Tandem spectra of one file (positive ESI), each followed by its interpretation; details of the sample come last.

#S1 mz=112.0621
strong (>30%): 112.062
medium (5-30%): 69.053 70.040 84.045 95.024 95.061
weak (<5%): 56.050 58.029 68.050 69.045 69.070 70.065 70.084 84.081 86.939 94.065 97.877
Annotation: The ion is C3H6N5+. Eluted at 4.3 min.

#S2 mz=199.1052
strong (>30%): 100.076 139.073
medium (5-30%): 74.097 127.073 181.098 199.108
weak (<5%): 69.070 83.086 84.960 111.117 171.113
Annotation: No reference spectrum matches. No confident formula. Low-mass fragments fit 100.076 C5H10NO+, 74.097 C4H12N+. Eluted at 4.3 min.

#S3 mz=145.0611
strong (>30%): 86.060 [C4H8NO+]
medium (5-30%): 72.045 [C3H6NO+] 74.097 83.960 84.960 85.076 100.076 103.087
weak (<5%): 81.070 85.029 85.065 85.963 86.097 88.076 100.958 121.967 127.040 127.950
Annotation: Best ion formula, uncertain: C5H9N2O3+. Eluted at 4.4 min.

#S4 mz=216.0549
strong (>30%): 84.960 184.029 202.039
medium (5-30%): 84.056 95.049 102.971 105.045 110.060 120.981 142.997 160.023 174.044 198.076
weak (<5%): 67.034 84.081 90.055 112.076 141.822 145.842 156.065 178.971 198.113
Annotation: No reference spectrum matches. No confident formula. Precursor loses CH4O to 184.029. Low-mass fragments fit 110.060 C6H8NO+, 105.045 C6H5N2+, 95.049 C6H7O+, 84.056 C3H6N3+. Eluted at 4.4 min.

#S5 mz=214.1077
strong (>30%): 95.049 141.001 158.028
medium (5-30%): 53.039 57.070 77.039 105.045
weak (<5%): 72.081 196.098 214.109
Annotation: Best ion formula, uncertain: C10H16NO4+. This spectrum alone may not be enough to confirm it. Some main peaks are unassigned, so the spectrum may be mixed. Eluted at 4.4 min.

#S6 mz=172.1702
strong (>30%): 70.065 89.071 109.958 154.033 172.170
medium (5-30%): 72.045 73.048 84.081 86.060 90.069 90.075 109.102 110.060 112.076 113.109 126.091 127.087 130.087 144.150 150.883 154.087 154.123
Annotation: Best ion formula, uncertain: C10H22NO+. This scan alone may not settle the call. Eluted at 4.4 min.

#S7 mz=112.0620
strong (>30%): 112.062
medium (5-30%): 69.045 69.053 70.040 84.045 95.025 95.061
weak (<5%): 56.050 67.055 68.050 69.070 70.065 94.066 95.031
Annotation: The ion is C3H6N5+. Eluted at 4.4 min.

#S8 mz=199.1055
strong (>30%): 74.097 [C4H12N+] 100.076 [C5H10NO+] 139.073
medium (5-30%): 69.070 [C5H9+] 83.086 [C6H11+] 111.117 [C8H15+] 127.073 171.113 [C8H15N2O2+] 181.098 [C9H13N2O2+] 199.108 [C9H15N2O3+ precursor]
weak (<5%): 55.055 72.045 [C3H6NO+] 81.070 84.960 97.102 121.102 138.067 141.103 [C7H13N2O+] 171.088
Annotation: Likely formula C9H14N2O3 ([M+H]+, ion C9H15N2O3+). Eluted at 4.4 min.

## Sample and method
Mass spectrometer: Q Exactive
Preparation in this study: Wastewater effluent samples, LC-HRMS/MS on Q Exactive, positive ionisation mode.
Study design: Swiss wastewater treatment plant effluent samples were measured by LC-HRMS/MS for retrospective non-target analysis in regulatory water monitoring. Samples come from many plants collected in two different weeks.
Method: positive mode LC-MS/MS Q Exactive
Material: wastewater effluent
Project: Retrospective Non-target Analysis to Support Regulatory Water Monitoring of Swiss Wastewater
Keywords: wastewater, wastewater effluent
